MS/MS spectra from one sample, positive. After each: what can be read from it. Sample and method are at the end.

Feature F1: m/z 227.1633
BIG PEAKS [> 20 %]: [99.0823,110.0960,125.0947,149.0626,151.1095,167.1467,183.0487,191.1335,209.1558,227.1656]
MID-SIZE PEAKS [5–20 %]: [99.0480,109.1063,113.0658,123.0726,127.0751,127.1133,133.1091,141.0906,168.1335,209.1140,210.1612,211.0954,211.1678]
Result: Tentative composition C13H23O3+. Observed at 253 s.

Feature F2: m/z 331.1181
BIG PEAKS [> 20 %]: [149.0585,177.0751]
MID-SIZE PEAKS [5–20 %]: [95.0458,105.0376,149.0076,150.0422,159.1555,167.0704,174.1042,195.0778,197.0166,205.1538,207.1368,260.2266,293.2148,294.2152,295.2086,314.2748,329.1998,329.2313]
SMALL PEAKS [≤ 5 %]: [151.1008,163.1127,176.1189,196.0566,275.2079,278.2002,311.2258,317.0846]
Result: Tentative composition C18H19O6+. A better scan would help confirm this. Observed at 257 s.
Peaks: 177.0751 = C7H13O5+; 167.0704 = C9H11O3+; 163.1127 = C11H15O+; 149.0585 = C9H9O2+; 149.0076 = C4H5O6+

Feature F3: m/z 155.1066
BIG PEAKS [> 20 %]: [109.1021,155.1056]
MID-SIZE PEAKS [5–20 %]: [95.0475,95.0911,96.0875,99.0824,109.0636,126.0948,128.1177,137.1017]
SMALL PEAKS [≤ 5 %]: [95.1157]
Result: Likely formula C9H14O2 ([M+H]+, ion C9H15O2+). Observed at 263 s.
Peaks: 155.1056 = C9H15O2+ precursor; 109.1021 = C8H13+; 109.0636 = C7H9O+; 95.0475 = C6H7O+

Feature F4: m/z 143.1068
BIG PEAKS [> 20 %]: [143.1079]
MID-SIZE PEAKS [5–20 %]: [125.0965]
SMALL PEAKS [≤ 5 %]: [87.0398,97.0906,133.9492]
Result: Likely formula C8H14O2 ([M+H]+, ion C8H15O2+). Observed at 265 s.
Peaks: 143.1079 = C8H15O2+ precursor; 125.0965 = C8H13O+
Chance of each structure for C8H14O2 [M+H]+: 0.34 gamma-Octanolactone, CCCCC1CCC(=O)O1; 0.04 4,5,6-trimethyloxan-2-one, CC1CC(=O)OC(C)C1C; 0.04 2-ethylidene-5,5-dimethyl-1,3-dioxane, CC=C1OCC(C)(C)CO1; 0.58 other

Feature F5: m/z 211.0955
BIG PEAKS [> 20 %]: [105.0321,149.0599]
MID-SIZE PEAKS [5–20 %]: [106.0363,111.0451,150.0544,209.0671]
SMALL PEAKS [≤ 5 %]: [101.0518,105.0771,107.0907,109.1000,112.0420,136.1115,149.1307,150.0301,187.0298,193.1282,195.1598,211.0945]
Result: Likely 2-(2-Hydroxyethoxy)ethyl benzoate, O=C(OCCOCCO)c1ccccc1 (C11H14O4, [M+H]+). A better scan would help confirm this. Observed at 268 s.
Peaks: 211.0945 = C11H15O4+ precursor; 149.0599 = C9H9O2+ (*CCOC(=O)c1ccccc1); 111.0451 = C6H7O2+; 109.1000 = C8H13+; 105.0321 = C7H5O+ benzoyl
Chance of each structure for C11H14O4 [M+H]+: 0.71 2-(2-Hydroxyethoxy)ethyl benzoate, O=C(OCCOCCO)c1ccccc1; 0.29 other

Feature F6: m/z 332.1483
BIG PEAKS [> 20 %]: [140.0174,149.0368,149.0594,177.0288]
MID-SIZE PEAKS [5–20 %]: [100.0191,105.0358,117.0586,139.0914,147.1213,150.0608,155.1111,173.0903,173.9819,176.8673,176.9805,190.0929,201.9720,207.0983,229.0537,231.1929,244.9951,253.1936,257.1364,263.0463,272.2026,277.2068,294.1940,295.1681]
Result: Tentative composition C18H22NO5+. A better scan would help confirm this. Observed at 269 s.
Peaks: 149.0594 = C9H9O2+

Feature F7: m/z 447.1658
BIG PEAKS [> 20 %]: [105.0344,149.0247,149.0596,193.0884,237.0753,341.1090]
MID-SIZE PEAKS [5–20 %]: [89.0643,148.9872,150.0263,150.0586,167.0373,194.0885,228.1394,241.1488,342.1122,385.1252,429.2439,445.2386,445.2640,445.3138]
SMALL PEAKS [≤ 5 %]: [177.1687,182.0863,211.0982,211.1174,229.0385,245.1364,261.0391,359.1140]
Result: Tentative composition C23H27O9+. Another ion of the same compound would help confirm this. Observed at 276 s.
Peaks: 385.1252 = C21H21O7+; 359.1140 = C19H19O7+; 261.0391 = C13H9O6+; 245.1364 = C12H21O5+; 237.0753 = C12H13O5+; 211.1174 = C8H19O6+; 211.0982 = C11H15O4+; 149.0596 = C9H9O2+; 149.0247 = C8H5O3+; 105.0344 = C7H5O+

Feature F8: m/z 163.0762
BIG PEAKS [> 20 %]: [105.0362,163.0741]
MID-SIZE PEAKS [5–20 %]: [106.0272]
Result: Composition C10H11O2+; not identified further. A better scan would help confirm this. Observed at 281 s.

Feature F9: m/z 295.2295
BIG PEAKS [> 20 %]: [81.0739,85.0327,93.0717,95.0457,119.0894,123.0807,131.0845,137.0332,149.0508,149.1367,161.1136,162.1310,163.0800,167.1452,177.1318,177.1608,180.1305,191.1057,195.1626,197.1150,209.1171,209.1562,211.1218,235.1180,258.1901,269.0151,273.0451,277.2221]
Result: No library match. No confident formula. Neutral losses: H2O to 277.2221. Low-mass fragments fit 93.0717 C7H9+. Observed at 281 s.

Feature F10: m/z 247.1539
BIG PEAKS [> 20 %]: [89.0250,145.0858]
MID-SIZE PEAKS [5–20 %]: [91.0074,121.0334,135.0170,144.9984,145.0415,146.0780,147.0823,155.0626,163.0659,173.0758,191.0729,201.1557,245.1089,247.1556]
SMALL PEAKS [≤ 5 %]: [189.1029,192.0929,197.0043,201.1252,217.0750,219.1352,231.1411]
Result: Likely formula C12H22O5 ([M+H]+, ion C12H23O5+). A better scan would help confirm this. Observed at 287 s.
Peaks: 247.1556 = C12H23O5+ precursor; 147.0823 = C10H11O+; 145.0858 = C7H13O3+; 89.0250 = C3H5O3+
Chance of each structure for C12H22O5 [M+H]+: 0.17 dibutyl (s)-malate, CCCCOC(=O)CC(O)C(=O)OCCCC; 0.05 butyl 2-(2-butoxy-2-oxoethoxy)acetate, CCCCOC(=O)COCC(=O)OCCCC; 0.78 other

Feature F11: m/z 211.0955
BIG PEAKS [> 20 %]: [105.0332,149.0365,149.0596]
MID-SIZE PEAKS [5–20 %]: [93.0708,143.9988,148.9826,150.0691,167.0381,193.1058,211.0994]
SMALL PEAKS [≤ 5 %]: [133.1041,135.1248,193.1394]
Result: Likely 2-(2-Hydroxyethoxy)ethyl benzoate, O=C(OCCOCCO)c1ccccc1 (C11H14O4, [M+H]+). Observed at 299 s.
Peaks: 149.0596 = C9H9O2+ (*CCOC(=O)c1ccccc1); 105.0332 = C7H5O+ benzoyl; 93.0708 = C7H9+
Chance of each structure for C11H14O4 [M+H]+: 0.80 2-(2-Hydroxyethoxy)ethyl benzoate, O=C(OCCOCCO)c1ccccc1; 0.20 other

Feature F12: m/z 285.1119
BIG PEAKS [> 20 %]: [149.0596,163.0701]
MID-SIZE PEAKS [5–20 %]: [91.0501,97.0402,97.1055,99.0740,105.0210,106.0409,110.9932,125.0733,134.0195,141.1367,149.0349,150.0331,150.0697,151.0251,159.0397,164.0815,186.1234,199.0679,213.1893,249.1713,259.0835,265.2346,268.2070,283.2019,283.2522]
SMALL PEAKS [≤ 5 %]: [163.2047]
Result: Tentative composition C17H17O4+. Some main peaks are unassigned, so the spectrum may be mixed. Observed at 301 s.

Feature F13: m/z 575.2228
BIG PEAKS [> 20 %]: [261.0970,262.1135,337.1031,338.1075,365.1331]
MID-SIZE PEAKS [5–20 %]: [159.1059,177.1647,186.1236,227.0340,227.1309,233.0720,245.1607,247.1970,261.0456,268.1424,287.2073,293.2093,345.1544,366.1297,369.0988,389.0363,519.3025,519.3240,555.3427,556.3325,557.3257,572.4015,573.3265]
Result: Likely formula C31H36O9 ([M+Na]+, ion C31H36NaO9+). A better scan would help confirm this. Observed at 305 s.
Peaks: 365.1331 = C20H22NaO5+; 337.1031 = C18H18NaO5+; 177.1647 = C13H21+

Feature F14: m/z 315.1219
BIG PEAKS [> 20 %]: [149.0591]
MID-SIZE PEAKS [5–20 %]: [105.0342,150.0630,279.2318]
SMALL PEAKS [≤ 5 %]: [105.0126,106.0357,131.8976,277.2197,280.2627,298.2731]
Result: Likely Diethylene glycol dibenzoate, O=C(OCCOCCOC(=O)c1ccccc1)c1ccccc1 (C18H18O5, [M+H]+). A better scan would help confirm this. Observed at 308 s.
Peaks: 149.0591 = C9H9O2+ (*CCOC(=O)c1ccccc1); 105.0342 = C7H5O+ benzoyl
Chance of each structure for C18H18O5 [M+H]+: 0.87 Diethylene glycol dibenzoate, O=C(OCCOCCOC(=O)c1ccccc1)c1ccccc1; 0.13 other

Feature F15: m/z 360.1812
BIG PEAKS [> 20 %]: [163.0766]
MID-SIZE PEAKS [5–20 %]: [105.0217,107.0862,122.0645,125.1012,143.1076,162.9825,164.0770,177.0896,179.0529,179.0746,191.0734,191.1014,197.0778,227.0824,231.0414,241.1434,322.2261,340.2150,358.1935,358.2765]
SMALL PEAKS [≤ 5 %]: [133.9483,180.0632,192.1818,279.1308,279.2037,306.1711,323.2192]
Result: Tentative composition C20H26NO5+. A better scan would help confirm this. Observed at 310 s.
Peaks: 306.1711 = C17H24NO4+; 241.1434 = C13H21O4+; 177.0896 = C11H13O2+; 163.0766 = C10H11O2+; 143.1076 = C8H15O2+; 107.0862 = C8H11+
Chance of each structure for C20H22O5 [M+NH4]+: 0.30 Di(propylene glycol) dibenzoate, CC(COCC(C)OC(=O)c1ccccc1)OC(=O)c1ccccc1; 0.03 3-(2-benzoyloxypropoxy)propyl benzoate, CC(COCCCOC(=O)c1ccccc1)OC(=O)c1ccccc1; 0.67 other

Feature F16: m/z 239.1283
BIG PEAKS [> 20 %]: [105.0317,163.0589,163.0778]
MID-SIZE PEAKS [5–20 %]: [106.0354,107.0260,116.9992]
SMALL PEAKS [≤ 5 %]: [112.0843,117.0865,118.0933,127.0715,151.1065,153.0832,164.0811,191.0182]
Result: Composition C13H19O4+; not identified further. A better scan would help confirm this. Some main peaks are unassigned, so the spectrum may be mixed. Observed at 315 s.

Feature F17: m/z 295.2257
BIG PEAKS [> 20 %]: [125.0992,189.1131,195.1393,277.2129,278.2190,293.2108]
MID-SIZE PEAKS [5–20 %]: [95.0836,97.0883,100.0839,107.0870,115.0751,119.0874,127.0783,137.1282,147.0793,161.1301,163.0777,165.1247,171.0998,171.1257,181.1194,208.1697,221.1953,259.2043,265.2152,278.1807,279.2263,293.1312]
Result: Tentative composition C18H31O3+. Observed at 316 s.

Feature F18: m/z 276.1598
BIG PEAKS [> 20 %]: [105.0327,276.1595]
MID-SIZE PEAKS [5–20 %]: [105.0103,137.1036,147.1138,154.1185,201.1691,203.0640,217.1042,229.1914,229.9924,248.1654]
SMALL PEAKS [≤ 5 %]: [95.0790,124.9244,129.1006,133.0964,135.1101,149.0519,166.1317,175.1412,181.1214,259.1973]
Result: Tentative composition C16H22NO3+. A better scan would help confirm this. Observed at 322 s.

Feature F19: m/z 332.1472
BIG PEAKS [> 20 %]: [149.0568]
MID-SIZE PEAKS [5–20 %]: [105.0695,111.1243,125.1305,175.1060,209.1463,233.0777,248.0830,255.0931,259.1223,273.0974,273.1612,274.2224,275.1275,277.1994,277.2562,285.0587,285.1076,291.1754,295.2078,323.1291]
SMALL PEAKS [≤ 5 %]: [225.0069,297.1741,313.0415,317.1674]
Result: Composition C18H22NO5+; not identified further. A better scan would help confirm this. Some main peaks are unassigned, so the spectrum may be mixed. Observed at 322 s.

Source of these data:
Organism: Homo sapiens
MS platform: maXis
Preparation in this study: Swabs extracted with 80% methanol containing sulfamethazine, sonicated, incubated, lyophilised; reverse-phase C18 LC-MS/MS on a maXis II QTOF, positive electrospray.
Extract: 80% methanol
Method: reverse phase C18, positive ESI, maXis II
Treatment: decomposition of donor body outdoors
Material: skin swab
Clinical group: deceased
Data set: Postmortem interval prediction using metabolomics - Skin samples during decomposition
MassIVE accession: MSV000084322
